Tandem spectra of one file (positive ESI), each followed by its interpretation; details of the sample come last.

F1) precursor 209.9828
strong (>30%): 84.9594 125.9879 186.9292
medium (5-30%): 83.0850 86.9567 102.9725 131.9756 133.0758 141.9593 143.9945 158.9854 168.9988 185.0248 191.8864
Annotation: Unknown. Observed at 15.0 min.

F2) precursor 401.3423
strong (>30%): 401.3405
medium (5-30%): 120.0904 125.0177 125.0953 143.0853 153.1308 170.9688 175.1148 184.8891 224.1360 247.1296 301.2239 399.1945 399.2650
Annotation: Tentative composition C27H45O2+. This scan alone may not settle the call. Observed at 8.7 min.

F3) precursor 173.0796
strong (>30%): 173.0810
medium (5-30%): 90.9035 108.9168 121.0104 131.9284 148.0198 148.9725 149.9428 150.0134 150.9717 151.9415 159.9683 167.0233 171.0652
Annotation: Tentative composition C8H13O4+. This spectrum alone may not be enough to confirm it. Much of the strong signal is not assigned to this ion. Observed at 15.0 min.

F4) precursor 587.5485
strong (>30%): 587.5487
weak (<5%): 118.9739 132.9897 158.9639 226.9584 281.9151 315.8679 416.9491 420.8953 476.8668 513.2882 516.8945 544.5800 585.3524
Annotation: Tentative composition C36H72N2NaO2+. This ion alone may not settle the call. Observed at 13.6 min.

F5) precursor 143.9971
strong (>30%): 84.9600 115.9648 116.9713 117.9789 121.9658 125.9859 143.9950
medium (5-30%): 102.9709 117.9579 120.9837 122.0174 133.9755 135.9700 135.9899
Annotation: Likely inorganic or metal-containing ion. Observed at 14.8 min.

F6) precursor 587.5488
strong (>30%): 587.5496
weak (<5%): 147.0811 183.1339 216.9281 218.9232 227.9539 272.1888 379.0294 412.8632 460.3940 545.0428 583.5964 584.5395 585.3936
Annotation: The ion is C36H72N2NaO2+. This ion alone may not settle the call. Observed at 14.3 min.

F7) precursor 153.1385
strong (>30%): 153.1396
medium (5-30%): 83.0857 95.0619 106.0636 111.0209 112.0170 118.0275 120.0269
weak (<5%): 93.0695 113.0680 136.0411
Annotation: Tentative composition C9H17N2+. This scan alone may not settle the call. Observed at 8.8 min.

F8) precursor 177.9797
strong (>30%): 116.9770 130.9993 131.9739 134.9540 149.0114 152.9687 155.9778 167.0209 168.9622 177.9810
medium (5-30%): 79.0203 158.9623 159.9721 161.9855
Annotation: Mass differences fit CH2O2 to 131.9739. Observed at 14.9 min.

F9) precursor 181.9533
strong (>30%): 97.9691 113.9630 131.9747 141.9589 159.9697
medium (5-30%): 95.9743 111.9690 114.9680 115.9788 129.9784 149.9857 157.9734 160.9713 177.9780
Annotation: Likely inorganic or metal-containing ion. Observed at 15.0 min.

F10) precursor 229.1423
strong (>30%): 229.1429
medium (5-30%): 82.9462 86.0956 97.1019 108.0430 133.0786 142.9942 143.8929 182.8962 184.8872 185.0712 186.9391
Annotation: By mass alone: 97.1019 C7H13+, 86.0956 C5H12N+. Observed at 10.2 min.

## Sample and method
Species: Mus musculus
MS platform: maXis
Health: autism spectrum disorder model
Data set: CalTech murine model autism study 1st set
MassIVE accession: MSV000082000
